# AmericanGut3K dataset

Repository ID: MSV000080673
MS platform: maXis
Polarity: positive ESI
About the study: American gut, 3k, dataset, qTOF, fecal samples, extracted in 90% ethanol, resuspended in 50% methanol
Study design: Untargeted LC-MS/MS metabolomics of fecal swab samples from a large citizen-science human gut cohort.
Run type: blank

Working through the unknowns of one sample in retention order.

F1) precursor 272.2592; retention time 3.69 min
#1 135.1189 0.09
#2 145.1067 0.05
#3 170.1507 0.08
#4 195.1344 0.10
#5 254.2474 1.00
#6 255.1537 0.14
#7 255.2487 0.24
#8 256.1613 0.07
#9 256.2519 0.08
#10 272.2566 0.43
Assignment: Ion C16H34NO2+, likely [M+H]+ of C16H33NO2; structure open. (p = 0.82).
Peak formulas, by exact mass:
- m/z 272.2566 C16H34NO2+ precursor
- m/z 254.2474 C16H32NO+ loss of H2O

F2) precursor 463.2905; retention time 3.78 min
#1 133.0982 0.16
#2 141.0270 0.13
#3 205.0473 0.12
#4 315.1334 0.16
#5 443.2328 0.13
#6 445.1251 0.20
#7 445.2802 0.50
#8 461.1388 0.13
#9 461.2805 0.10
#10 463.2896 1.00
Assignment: Losses from the precursor: H2O to 445.2802.

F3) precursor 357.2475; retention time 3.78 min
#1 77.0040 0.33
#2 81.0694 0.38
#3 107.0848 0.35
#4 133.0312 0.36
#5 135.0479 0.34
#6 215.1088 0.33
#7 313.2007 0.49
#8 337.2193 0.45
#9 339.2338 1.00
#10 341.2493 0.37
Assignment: Low-mass fragments fit 107.0848 C8H11+, 81.0694 C6H9+.

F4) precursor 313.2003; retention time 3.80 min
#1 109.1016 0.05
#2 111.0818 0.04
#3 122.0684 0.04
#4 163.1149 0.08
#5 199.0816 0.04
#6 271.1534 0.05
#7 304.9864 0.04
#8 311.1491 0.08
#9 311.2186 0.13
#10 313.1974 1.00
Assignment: Losses from the precursor: C3H6 to 271.1534. Low-mass fragments fit 109.1016 C8H13+.

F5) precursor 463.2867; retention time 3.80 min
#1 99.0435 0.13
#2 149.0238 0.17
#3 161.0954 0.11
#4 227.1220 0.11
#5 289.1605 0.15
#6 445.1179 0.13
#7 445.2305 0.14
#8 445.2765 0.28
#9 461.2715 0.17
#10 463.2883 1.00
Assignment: Losses from the precursor: H2O to 445.2765.

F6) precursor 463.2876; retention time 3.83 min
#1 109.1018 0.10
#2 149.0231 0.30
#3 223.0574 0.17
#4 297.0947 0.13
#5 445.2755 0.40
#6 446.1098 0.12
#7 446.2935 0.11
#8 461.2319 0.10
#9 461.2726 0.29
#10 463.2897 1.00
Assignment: Losses from the precursor: H2O to 445.2755. Low-mass fragments fit 109.1018 C8H13+.

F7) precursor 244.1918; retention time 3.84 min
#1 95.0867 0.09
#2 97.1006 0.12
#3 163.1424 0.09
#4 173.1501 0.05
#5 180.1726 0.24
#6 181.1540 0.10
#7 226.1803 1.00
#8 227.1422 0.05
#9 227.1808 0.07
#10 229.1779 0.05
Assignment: [M+H]+ of C13H25NO3; a weak lead is N-Undecanoylglycine, CCCCCCCCCCC(=O)NCC(=O)O or something close to it. Class: Carboxylic acids and derivatives. (p = 0.58).
Possible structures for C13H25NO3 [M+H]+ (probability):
- N-Undecanoylglycine, CCCCCCCCCCC(=O)NCC(=O)O, p=0.43
- other, p=0.57
Peak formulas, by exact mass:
- m/z 226.1803 C13H24NO2+ loss of H2O
- m/z 97.1006 C7H13+

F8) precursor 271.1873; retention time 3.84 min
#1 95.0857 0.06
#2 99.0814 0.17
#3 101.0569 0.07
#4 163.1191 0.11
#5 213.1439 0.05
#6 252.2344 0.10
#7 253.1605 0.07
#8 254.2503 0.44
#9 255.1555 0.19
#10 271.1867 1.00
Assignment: Not annotated.

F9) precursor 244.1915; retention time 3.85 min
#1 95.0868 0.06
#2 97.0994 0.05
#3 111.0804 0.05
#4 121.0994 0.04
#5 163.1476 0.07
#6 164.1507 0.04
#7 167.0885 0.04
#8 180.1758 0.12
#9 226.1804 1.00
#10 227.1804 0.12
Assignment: [M+H]+ of C13H25NO3; a weak lead is N-Undecanoylglycine, CCCCCCCCCCC(=O)NCC(=O)O or something close to it. A better scan would help confirm this. (p = 0.64).
Possible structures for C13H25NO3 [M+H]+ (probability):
- N-Undecanoylglycine, CCCCCCCCCCC(=O)NCC(=O)O, p=0.35
- other, p=0.65
Peak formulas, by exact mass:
- m/z 226.1804 C13H24NO2+ loss of H2O
- m/z 163.1476 C12H19+ loss of CH7NO3
- m/z 111.0804 C7H11O+

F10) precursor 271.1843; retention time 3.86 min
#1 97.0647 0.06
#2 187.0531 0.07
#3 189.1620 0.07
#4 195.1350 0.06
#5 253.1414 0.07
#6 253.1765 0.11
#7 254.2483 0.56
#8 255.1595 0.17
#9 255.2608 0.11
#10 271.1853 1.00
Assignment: No confident match or formula.

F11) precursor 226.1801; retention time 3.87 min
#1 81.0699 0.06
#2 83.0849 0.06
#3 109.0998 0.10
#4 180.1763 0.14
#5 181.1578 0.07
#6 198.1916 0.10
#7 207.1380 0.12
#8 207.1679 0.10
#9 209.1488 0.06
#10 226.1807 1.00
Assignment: The ion is C13H24NO2+.

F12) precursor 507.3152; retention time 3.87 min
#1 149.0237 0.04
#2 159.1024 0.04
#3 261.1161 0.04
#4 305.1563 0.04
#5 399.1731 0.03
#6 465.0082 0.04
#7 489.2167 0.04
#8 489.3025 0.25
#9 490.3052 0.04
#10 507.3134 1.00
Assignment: Losses from the precursor: H2O to 489.3025.

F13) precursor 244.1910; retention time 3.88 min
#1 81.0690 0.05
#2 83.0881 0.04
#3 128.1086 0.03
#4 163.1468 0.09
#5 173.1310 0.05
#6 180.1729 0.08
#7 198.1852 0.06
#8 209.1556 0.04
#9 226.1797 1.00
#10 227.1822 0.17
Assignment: Ion C13H26NO3+, likely [M+H]+ of C13H25NO3; structure open. A better scan would help confirm this. (p = 0.75).
Peak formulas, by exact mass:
- m/z 226.1797 C13H24NO2+ loss of H2O
- m/z 198.1852 C12H24NO+ loss of CH2O2
- m/z 173.1310 C13H17+ loss of H9NO3
- m/z 163.1468 C12H19+ loss of CH7NO3
- m/z 81.0690 C6H9+

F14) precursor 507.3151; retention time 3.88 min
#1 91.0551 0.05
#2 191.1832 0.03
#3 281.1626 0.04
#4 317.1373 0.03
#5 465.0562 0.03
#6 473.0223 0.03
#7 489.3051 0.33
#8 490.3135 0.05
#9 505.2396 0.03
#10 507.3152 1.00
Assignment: Losses from the precursor: H2O to 489.3051.

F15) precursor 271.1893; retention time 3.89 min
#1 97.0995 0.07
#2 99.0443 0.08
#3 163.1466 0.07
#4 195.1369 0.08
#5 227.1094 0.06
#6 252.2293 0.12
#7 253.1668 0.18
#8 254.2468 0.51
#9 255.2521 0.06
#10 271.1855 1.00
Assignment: Low-mass fragments fit 99.0443 C5H7O2+.

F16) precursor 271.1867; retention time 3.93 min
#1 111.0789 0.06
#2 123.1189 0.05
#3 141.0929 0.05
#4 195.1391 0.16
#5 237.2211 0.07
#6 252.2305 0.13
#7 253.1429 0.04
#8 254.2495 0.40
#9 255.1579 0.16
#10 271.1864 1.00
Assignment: No annotation.

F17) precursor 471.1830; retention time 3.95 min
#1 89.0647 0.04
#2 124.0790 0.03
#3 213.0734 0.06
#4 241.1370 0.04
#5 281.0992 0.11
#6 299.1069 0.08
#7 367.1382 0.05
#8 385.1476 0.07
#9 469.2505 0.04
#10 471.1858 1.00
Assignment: Not annotated.

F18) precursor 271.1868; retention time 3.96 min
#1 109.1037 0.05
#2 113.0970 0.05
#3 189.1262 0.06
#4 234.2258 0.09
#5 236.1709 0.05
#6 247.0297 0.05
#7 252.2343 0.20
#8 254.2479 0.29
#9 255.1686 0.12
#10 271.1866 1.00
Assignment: Not annotated.

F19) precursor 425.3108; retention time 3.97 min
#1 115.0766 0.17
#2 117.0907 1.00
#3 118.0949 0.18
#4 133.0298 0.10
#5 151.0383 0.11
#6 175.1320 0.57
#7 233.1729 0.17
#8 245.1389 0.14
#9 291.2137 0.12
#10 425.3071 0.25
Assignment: [M+H]+ of C21H44O8, probably PPG (7), CC(O)COC(C)COC(C)COC(C)COC(C)COC(C)COC(C)CO. Class: Organooxygen compounds. (p = 0.83).
Possible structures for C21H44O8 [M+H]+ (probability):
- PPG (7), CC(O)COC(C)COC(C)COC(C)COC(C)COC(C)COC(C)CO, p=0.83
- other, p=0.17
Peak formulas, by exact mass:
- m/z 425.3071 C21H45O8+ precursor
- m/z 233.1729 C12H25O4+
- m/z 175.1320 C9H19O3+
- m/z 151.0383 C8H7O3+
- m/z 117.0907 C6H13O2+

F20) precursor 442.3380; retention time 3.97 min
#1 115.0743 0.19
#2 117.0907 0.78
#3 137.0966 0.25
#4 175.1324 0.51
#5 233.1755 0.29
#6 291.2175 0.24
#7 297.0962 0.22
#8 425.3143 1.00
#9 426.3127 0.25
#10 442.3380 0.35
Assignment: Best ion formula, uncertain: C21H48NO8+.

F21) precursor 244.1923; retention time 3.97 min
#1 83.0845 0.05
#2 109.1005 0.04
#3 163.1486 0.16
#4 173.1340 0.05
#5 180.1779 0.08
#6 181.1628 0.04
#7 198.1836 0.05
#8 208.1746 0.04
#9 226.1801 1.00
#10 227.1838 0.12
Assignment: Ion C13H26NO3+, likely [M+H]+ of C13H25NO3; structure open. A better scan would help confirm this. (p = 0.80).
Possible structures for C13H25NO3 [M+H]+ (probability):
- N-Undecanoylglycine, CCCCCCCCCCC(=O)NCC(=O)O, p=0.35
- other, p=0.65
Peak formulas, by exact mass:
- m/z 226.1801 C13H24NO2+ loss of H2O
- m/z 198.1836 C12H24NO+ loss of CH2O2
- m/z 163.1486 C12H19+ loss of CH7NO3
- m/z 109.1005 C8H13+
- m/z 83.0845 C6H11+

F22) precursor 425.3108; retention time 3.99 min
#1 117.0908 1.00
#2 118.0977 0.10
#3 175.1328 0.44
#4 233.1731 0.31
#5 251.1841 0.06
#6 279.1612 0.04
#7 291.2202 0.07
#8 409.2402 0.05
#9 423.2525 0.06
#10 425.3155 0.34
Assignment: Tentatively PPG (7), CC(O)COC(C)COC(C)COC(C)COC(C)COC(C)COC(C)CO (C21H44O8, [M+H]+). Class: Organooxygen compounds. (p = 0.63).
Possible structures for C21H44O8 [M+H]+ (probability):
- PPG (7), CC(O)COC(C)COC(C)COC(C)COC(C)COC(C)COC(C)CO, p=0.63
- CC(O)COCC(C)OCC(C)OCC(C)OCC(C)OCC(C)OCC(C)O, p=0.07
- OCCCOCCCOCCCOCCCOCCCOCCCOCCCO, p=0.06
- other, p=0.24
Peak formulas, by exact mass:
- m/z 251.1841 C12H27O5+
- m/z 233.1731 C12H25O4+
- m/z 175.1328 C9H19O3+
- m/z 117.0908 C6H13O2+

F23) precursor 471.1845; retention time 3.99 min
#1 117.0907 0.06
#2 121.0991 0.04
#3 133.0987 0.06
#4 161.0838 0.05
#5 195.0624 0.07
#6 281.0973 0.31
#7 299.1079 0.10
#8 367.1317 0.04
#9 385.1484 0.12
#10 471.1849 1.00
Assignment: No annotation.

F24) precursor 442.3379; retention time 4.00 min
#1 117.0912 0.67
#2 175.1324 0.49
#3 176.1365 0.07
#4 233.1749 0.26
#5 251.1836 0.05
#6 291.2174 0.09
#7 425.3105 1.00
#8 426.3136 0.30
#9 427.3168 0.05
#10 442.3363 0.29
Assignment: [M+NH4]+ of C21H44O8; a weak lead is PPG (7), CC(O)COC(C)COC(C)COC(C)COC(C)COC(C)COC(C)CO or something close to it. Class: Organooxygen compounds. (p = 0.58).
Possible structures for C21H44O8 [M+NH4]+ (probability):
- PPG (7), CC(O)COC(C)COC(C)COC(C)COC(C)COC(C)COC(C)CO, p=0.23
- OCCCOCCCOCCCOCCCOCCCOCCCOCCCO, p=0.10
- CC(O)COCC(C)OCC(C)OCC(C)OCC(C)OCC(C)OCC(C)O, p=0.05
- other, p=0.62
Peak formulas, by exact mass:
- m/z 442.3363 C21H48NO8+ precursor
- m/z 425.3105 C21H45O8+ loss of NH3
- m/z 251.1836 C12H27O5+
- m/z 233.1749 C12H25O4+
- m/z 175.1324 C9H19O3+
- m/z 117.0912 C6H13O2+

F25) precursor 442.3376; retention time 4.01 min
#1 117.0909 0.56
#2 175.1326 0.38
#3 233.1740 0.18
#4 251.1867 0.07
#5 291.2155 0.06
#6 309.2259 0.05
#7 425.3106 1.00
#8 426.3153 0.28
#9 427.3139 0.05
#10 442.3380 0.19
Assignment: [M+NH4]+ of C21H44O8, probably PPG (7), CC(O)COC(C)COC(C)COC(C)COC(C)COC(C)COC(C)CO. Class: Organooxygen compounds. (p = 0.72).
Possible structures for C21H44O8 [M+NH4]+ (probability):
- PPG (7), CC(O)COC(C)COC(C)COC(C)COC(C)COC(C)COC(C)CO, p=0.72
- CC(O)COCC(C)OCC(C)OCC(C)OCC(C)OCC(C)OCC(C)O, p=0.04
- other, p=0.24
Peak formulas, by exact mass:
- m/z 442.3380 C21H48NO8+ precursor
- m/z 425.3106 C21H45O8+ loss of NH3
- m/z 309.2259 C15H33O6+
- m/z 233.1740 C12H25O4+
- m/z 175.1326 C9H19O3+
- m/z 117.0909 C6H13O2+

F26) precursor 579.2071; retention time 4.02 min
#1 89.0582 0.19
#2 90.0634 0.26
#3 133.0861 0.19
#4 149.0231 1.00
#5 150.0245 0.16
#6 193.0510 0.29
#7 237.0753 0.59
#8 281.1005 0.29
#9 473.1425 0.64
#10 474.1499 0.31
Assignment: Best ion formula, uncertain: C28H35O13+. (p = 0.84).
Possible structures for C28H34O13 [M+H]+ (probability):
- O=C(OCCOCCO)c1ccccc1C(=O)OCCOCCOC(=O)c1ccccc1C(=O)OCCOCCO, p=0.38
- C=CC(=O)OCC(COCC(COC(=O)C=C)(COC(=O)C=C)COC(=O)C=C)(COC(=O)C=C)COC(=O)C=C, p=0.10
- other, p=0.52
Peak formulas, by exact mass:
- m/z 474.1499 C24H26O10+•
- m/z 473.1425 C24H25O10+
- m/z 281.1005 C14H17O6+
- m/z 237.0753 C12H13O5+
- m/z 149.0231 C8H5O3+
- m/z 133.0861 C6H13O3+

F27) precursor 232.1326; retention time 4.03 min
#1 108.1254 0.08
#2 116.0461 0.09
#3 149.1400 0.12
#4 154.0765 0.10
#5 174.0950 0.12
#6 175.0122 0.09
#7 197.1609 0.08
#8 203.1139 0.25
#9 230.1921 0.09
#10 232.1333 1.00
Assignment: Best ion formula, uncertain: C14H18NO2+.

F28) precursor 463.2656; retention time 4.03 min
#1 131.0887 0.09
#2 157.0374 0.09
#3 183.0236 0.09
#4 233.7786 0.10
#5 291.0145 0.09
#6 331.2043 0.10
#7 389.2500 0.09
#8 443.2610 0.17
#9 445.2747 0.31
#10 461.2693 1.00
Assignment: No confident match or formula.

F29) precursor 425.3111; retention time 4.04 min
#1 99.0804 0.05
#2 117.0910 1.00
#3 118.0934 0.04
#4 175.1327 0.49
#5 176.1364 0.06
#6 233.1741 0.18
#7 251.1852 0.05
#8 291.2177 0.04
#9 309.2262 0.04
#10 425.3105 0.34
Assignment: Tentatively PPG (7), CC(O)COC(C)COC(C)COC(C)COC(C)COC(C)COC(C)CO (C21H44O8, [M+H]+). Class: Organooxygen compounds. (p = 0.67).
Possible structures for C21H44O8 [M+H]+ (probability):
- PPG (7), CC(O)COC(C)COC(C)COC(C)COC(C)COC(C)COC(C)CO, p=0.67
- CC(O)COCC(C)OCC(C)OCC(C)OCC(C)OCC(C)OCC(C)O, p=0.07
- OCCCOCCCOCCCOCCCOCCCOCCCOCCCO, p=0.06
- other, p=0.20
Peak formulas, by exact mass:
- m/z 425.3105 C21H45O8+ precursor
- m/z 309.2262 C15H33O6+
- m/z 291.2177 C15H31O5+
- m/z 251.1852 C12H27O5+
- m/z 233.1741 C12H25O4+
- m/z 175.1327 C9H19O3+
- m/z 117.0910 C6H13O2+
- m/z 99.0804 C6H11O+

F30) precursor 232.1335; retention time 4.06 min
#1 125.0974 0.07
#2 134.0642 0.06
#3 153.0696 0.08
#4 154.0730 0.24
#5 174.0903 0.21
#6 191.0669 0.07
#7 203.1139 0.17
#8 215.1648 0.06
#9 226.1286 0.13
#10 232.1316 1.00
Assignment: Ion C14H18NO2+, likely [M+H]+ of C14H17NO2; structure open.
